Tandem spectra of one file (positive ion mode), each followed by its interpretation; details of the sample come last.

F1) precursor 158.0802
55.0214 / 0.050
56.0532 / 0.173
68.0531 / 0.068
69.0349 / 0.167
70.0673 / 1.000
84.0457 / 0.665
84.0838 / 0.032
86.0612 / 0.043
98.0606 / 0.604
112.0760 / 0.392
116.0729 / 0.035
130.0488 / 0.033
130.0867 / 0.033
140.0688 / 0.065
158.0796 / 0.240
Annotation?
Ion formula C7H12NO3+; adduct and structure open. This scan alone may not settle the call. Eluted at 124 s.

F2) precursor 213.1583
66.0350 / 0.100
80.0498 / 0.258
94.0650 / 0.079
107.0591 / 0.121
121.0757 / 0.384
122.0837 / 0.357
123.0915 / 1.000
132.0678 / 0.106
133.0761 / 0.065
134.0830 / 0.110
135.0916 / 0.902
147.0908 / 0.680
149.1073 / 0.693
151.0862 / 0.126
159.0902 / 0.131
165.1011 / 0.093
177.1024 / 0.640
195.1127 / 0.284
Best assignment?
C11H21N2O2+; most likely C11H20N2O2 as [M+H]+. No structure assigned. Confidence 0.82. Eluted at 128 s.
Fragment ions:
  66.0350 C4H4N+
  80.0498 C5H6N+
  94.0650 C6H8N+
  122.0837 C7H10N2+•
  123.0915 C7H11N2+
  133.0761 C8H9N2+
  134.0830 C8H10N2+•
  135.0916 C8H11N2+
  147.0908 C9H11N2+
  149.1073 C9H13N2+
  151.0862 C8H11N2O+

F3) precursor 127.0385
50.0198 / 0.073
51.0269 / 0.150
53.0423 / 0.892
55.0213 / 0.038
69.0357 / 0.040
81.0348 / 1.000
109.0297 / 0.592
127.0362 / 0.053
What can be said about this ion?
Ion formula C6H7O3+; adduct and structure open. This ion alone may not settle the call. Eluted at 132 s.

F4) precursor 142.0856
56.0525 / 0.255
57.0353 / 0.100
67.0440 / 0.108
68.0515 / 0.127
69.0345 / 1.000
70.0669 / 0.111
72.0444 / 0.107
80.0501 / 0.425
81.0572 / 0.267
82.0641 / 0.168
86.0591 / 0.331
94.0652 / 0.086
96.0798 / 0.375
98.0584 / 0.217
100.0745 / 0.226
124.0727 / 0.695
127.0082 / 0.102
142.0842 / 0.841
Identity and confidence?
Precursor loses C2H2O to 100.0745, CH2O2 to 96.0798, C2H4O2 to 82.0641. Low-mass fragments fit 94.0652 C6H8N+, 86.0591 C4H8NO+, 80.0501 C5H6N+, 72.0444 C3H6NO+, 69.0345 C4H5O+. No formula scored well. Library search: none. Eluted at 128 s.

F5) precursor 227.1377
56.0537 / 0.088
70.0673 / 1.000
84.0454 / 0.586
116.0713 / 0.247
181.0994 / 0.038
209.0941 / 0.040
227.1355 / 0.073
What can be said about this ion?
Tentative composition C11H19N2O3+. This ion alone may not settle the call. Much of the strong signal is not assigned to this ion. Eluted at 126 s.

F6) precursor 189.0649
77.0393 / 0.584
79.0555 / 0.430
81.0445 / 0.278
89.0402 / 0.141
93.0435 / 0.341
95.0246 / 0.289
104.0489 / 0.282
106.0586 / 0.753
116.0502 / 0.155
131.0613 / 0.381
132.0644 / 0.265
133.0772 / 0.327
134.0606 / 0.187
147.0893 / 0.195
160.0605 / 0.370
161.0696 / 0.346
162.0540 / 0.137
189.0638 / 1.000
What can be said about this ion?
Precursor loses HCN to 162.0540, CO to 161.0696. Low-mass fragments fit 116.0502 C8H6N+, 104.0489 C7H6N+, 81.0445 C4H5N2+, 77.0393 C6H5+. No formula scored well. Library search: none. Eluted at 123 s.

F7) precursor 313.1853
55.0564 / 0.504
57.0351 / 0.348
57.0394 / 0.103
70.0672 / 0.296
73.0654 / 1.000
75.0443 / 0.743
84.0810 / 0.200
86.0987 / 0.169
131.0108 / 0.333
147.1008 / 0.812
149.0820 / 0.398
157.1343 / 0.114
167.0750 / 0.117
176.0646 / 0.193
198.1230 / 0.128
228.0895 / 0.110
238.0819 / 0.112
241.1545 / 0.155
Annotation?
Low-mass fragments fit 157.1343 C8H17N2O+, 84.0810 C5H10N+, 75.0443 C3H7O2+, 73.0654 C4H9O+. Ranked ion formulas (unconfirmed): C14H25N4O4+ (54% of fragment height). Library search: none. Eluted at 130 s.

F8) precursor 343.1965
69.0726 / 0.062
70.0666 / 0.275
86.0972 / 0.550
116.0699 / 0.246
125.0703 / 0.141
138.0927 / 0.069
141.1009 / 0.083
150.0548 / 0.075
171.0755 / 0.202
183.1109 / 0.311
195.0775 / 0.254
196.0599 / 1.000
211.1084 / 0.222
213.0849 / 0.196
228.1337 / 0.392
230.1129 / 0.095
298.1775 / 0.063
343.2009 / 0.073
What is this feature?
[M+H]+ of C15H26N4O5; a weak lead is Leu-Asn-Pro, CC(C)CC(N)C(=O)NC(CC(N)=O)C(=O)N1CCCC1C(=O)O or something close to it. Likely class: Polypeptides. Confidence 0.51. Eluted at 122 s.
Ranked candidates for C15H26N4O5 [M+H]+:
  51% Leu-Asn-Pro, CC(C)CC(N)C(=O)NC(CC(N)=O)C(=O)N1CCCC1C(=O)O
  8% Ile-Asn-Pro, CCC(C)C(N)C(=O)NC(CC(N)=O)C(=O)N1CCCC1C(=O)O
  41% something else
Fragment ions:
  86.0972 C5H12N+
  116.0699 C5H10NO2+
  125.0703 C6H9N2O+
  150.0548 C8H8NO2+
  171.0755 C7H11N2O3+
  195.0775 C9H11N2O3+
  196.0599 C9H10NO4+
  211.1084 C10H15N2O3+
  228.1337 C10H18N3O3+
  230.1129 C9H16N3O4+
  298.1775 C14H24N3O4+
  343.2009 precursor

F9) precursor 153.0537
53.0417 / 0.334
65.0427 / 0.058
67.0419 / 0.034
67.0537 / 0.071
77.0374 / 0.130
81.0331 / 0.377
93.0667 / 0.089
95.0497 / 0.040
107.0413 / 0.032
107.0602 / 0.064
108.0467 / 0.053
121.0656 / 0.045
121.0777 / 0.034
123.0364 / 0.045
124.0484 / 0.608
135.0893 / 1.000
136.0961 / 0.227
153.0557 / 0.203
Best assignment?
C8H9O3+; most likely C8H8O3 as [M+H]+. No structure assigned. Much of the strong signal is not assigned to this ion. Eluted at 127 s.

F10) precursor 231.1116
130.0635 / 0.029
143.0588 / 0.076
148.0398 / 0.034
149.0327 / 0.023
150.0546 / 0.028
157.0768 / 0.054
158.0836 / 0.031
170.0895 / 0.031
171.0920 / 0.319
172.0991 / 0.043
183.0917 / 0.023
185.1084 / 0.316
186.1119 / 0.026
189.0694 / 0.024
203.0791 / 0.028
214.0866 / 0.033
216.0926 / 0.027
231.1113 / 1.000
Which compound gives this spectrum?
C13H15N2O2+; most likely C13H14N2O2 as [M+H]+. No structure assigned. Confidence 0.89. Eluted at 129 s.
Fragment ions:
  148.0398 C8H6NO2+
  150.0546 C8H8NO2+
  157.0768 C10H9N2+
  171.0920 C11H11N2+
  172.0991 C11H12N2+•
  183.0917 C12H11N2+
  185.1084 C12H13N2+
  214.0866 C13H12NO2+
  231.1113 precursor

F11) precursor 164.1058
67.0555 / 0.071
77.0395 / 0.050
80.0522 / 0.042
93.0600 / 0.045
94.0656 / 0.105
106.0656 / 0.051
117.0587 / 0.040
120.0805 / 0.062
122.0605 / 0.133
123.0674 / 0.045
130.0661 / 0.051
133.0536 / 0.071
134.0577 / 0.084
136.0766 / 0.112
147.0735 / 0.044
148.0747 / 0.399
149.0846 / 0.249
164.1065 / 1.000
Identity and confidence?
C10H14NO+; most likely C10H13NO as [M+H]+. No structure assigned. Confidence 0.88. Eluted at 124 s.
Fragment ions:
  77.0395 C6H5+
  94.0656 C6H8N+
  106.0656 C7H8N+
  120.0805 C8H10N+
  122.0605 C7H8NO+
  123.0674 C7H9NO+•
  130.0661 C9H8N+
  136.0766 C8H10NO+
  148.0747 C9H10NO+
  149.0846 C9H11NO+•
  164.1065 precursor

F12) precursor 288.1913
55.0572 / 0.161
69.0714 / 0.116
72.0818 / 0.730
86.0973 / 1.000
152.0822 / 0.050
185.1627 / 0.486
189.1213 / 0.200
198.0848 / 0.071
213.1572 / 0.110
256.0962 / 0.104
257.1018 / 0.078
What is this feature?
Tentative composition C13H26N3O4+. The call may need more than this one scan. Confidence 0.72. Eluted at 129 s.
Ranked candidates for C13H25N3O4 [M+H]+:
  8% COC(=O)C(CC(C)C)NC(=O)C(C)NC(=O)C(C)N (in silico)
  3% CCC(C)C(NC(=O)C(C)NC(=O)C(C)N)C(=O)OC (in silico)
  89% something else
Fragment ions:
  72.0818 C4H10N+
  86.0973 C5H12N+
  152.0822 C7H10N3O+

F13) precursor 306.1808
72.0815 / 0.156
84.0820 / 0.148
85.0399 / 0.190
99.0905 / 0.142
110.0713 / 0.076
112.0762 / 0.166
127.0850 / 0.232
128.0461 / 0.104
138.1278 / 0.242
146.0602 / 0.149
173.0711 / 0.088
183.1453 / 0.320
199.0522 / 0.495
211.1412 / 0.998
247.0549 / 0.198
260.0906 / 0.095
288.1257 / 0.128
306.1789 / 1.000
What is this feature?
Low-mass fragments fit 138.1278 C9H16N+, 112.0762 C6H10NO+, 85.0399 C3H5N2O+, 72.0815 C4H10N+. No formula scored well. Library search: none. Eluted at 120 s.

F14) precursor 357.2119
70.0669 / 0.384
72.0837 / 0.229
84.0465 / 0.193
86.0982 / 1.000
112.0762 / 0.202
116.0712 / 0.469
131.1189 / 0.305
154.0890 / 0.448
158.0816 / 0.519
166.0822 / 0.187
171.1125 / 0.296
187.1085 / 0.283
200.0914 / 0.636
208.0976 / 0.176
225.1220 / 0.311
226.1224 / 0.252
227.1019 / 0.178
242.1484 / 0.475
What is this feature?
Tentative composition C16H29N4O5+. Confidence 0.59. Eluted at 132 s.
Fragment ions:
  112.0762 C6H10NO+
  116.0712 C5H10NO2+
  131.1189 C6H15N2O+
  158.0816 C7H12NO3+
  166.0822 C4H12N3O4+
  171.1125 C8H15N2O2+
  187.1085 C8H15N2O3+
  200.0914 C9H14NO4+
  208.0976 C11H14NO3+
  225.1220 C11H17N2O3+
  226.1224 C15H16NO+
  227.1019 C10H15N2O4+
  242.1484 C11H20N3O3+

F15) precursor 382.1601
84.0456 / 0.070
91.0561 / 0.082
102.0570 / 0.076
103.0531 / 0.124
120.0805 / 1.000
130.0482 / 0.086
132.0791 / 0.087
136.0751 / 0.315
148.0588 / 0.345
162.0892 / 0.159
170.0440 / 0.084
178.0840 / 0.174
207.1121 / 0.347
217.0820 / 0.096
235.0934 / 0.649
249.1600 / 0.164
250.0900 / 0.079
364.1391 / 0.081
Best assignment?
[M+H]+ of C17H23N3O7; a weak lead is Phe-Ser-Glu, NC(Cc1ccccc1)C(=O)NC(CO)C(=O)NC(CCC(=O)O)C(=O)O or something close to it. Likely class: Polypeptides. Confidence 0.52. Eluted at 126 s.
Ranked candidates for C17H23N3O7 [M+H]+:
  21% Phe-Ser-Glu, NC(Cc1ccccc1)C(=O)NC(CO)C(=O)NC(CCC(=O)O)C(=O)O
  79% something else
Fragment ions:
  120.0805 C8H10N+
  136.0751 C8H10NO+
  170.0440 C7H8NO4+
  207.1121 C11H15N2O2+
  217.0820 C8H13N2O5+
  235.0934 C8H15N2O6+
  249.1600 C14H21N2O2+

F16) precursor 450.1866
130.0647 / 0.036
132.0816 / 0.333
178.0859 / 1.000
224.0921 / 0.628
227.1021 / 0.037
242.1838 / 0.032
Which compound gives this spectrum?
Low-mass fragments fit 132.0816 C9H10N+. Ranked ion formulas (unconfirmed): C21H28N3O8+ (85% of fragment height). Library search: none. Eluted at 123 s.

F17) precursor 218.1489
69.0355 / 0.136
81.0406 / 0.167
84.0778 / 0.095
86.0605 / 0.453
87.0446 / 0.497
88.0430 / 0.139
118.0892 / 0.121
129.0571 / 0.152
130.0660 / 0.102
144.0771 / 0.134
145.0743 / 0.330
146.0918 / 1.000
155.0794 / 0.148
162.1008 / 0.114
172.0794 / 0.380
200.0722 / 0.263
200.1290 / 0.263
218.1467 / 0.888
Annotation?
Low-mass fragments fit 146.0918 C5H12N3O2+, 87.0446 C4H7O2+, 86.0605 C4H8NO+. No formula scored well. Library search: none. Eluted at 132 s.

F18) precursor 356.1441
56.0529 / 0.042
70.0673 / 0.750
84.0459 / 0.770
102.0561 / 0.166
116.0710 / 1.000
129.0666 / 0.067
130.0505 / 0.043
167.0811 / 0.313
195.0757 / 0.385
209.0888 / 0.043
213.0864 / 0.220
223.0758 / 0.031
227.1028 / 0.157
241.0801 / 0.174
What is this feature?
C15H22N3O7+; most likely C15H21N3O7 as [M+H]+. No structure assigned. Confidence 0.71. Eluted at 127 s.
Ranked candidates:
  18% Glu-Glu-Pro, NC(CCC(=O)O)C(=O)NC(CCC(=O)O)C(=O)N1CCCC1C(=O)O as [M+H-H2O]+
  13% O=C(O)CCC(NC(=O)C1CCC(=O)N1)C(=O)N1CCCC1C(=O)O as [M+H]+ (in silico)
  69% something else
Fragment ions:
  102.0561 C4H8NO2+
  116.0710 C5H10NO2+
  129.0666 C5H9N2O2+
  130.0505 C5H8NO3+
  167.0811 C8H11N2O2+
  195.0757 C9H11N2O3+
  213.0864 C9H13N2O4+
  227.1028 C10H15N2O4+

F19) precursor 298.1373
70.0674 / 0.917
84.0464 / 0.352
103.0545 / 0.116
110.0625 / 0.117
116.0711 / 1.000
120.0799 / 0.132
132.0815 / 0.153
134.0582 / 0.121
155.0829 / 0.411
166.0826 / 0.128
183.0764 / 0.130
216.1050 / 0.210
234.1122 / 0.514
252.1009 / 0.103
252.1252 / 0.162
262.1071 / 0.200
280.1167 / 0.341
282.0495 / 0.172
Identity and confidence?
Low-mass fragments fit 132.0815 C9H10N+, 116.0711 C5H10NO2+, 103.0545 C8H7+. No formula scored well. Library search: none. Eluted at 130 s.

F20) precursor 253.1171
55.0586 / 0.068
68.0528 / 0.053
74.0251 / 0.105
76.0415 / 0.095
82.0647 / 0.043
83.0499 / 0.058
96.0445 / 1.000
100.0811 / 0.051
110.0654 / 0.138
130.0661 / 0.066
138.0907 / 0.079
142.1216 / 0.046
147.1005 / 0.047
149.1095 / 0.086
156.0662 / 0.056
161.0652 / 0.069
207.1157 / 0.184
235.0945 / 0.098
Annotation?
C12H17N2O4+; most likely C12H16N2O4 as [M+H]+. No structure assigned. Confidence 0.81. Eluted at 126 s.
Fragment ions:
  82.0647 C5H8N+
  83.0499 C5H7O+
  96.0445 C5H6NO+
  130.0661 C9H8N+
  138.0907 C8H12NO+
  156.0662 C7H10NO3+

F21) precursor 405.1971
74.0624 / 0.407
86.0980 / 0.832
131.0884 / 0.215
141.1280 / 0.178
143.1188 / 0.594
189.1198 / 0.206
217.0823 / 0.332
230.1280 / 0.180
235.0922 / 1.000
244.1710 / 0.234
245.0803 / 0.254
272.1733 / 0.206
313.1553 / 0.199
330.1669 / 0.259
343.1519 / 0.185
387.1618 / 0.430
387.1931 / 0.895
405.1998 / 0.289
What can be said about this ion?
Tentative composition C16H29N4O8+. Eluted at 128 s.

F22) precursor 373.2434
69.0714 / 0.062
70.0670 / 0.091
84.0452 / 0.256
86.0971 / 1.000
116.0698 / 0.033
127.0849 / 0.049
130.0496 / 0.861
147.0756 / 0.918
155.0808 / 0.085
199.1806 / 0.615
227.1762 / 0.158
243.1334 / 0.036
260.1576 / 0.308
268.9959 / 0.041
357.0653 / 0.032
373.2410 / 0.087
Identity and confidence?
[M+H]+ of C17H32N4O5; a weak lead is Ile-Ile-Gln, CCC(C)C(N)C(=O)NC(C(=O)NC(CCC(N)=O)C(=O)O)C(C)CC or something close to it. Likely class: Polypeptides. Confidence 0.52. Eluted at 129 s.
Ranked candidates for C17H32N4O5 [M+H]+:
  12% Leu-Leu-Gln, CC(C)CC(N)C(=O)NC(CC(C)C)C(=O)NC(CCC(N)=O)C(=O)O
  9% Ile-Ile-Gln, CCC(C)C(N)C(=O)NC(C(=O)NC(CCC(N)=O)C(=O)O)C(C)CC
  8% Leu-Ile-Gln, CCC(C)C(NC(=O)C(N)CC(C)C)C(=O)NC(CCC(N)=O)C(=O)O
  7% Ile-Leu-Gln, CCC(C)C(N)C(=O)NC(CC(C)C)C(=O)NC(CCC(N)=O)C(=O)O
  64% something else
Fragment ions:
  84.0452 C4H6NO+
  86.0971 C5H12N+
  130.0496 C5H8NO3+
  147.0756 C5H11N2O3+
  155.0808 C7H11N2O2+
  199.1806 C11H23N2O+
  227.1762 C12H23N2O2+
  373.2410 precursor

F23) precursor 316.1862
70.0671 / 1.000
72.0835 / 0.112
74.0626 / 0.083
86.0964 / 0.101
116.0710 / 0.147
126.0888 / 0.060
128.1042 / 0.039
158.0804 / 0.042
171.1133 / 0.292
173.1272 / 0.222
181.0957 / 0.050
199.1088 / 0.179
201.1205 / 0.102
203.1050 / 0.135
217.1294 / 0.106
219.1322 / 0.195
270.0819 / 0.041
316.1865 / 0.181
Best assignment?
Tentative composition C14H26N3O5+. This scan alone may not settle the call. Eluted at 132 s.

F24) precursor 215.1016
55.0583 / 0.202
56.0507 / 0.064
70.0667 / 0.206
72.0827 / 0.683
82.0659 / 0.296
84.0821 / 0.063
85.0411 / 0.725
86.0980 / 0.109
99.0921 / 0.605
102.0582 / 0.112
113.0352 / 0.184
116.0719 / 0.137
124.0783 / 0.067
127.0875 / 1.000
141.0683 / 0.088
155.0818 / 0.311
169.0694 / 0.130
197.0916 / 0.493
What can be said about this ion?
Precursor loses H2O to 197.0916, C2H4O2 to 155.0818. Low-mass fragments fit 127.0875 C6H11N2O+, 99.0921 C5H11N2+, 82.0659 C5H8N+. No formula scored well. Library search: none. Eluted at 123 s.

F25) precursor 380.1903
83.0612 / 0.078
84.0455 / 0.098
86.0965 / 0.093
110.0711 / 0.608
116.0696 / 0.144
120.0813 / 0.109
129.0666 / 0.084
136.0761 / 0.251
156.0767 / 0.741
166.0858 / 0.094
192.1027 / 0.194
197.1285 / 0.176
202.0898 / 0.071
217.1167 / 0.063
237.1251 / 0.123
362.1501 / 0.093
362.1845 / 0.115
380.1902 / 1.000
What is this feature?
Low-mass fragments fit 120.0813 C8H10N+, 116.0696 C5H10NO2+, 86.0965 C5H12N+, 84.0455 C4H6NO+, 83.0612 C4H7N2+. Ranked ion formulas (unconfirmed): C17H26N5O5+ (89% of fragment height). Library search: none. Eluted at 122 s.

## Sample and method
Source given for the study: vinegar
Acquired on: Agilent 5977B,  TripleTOF5600
Material: commercial vinegar
Data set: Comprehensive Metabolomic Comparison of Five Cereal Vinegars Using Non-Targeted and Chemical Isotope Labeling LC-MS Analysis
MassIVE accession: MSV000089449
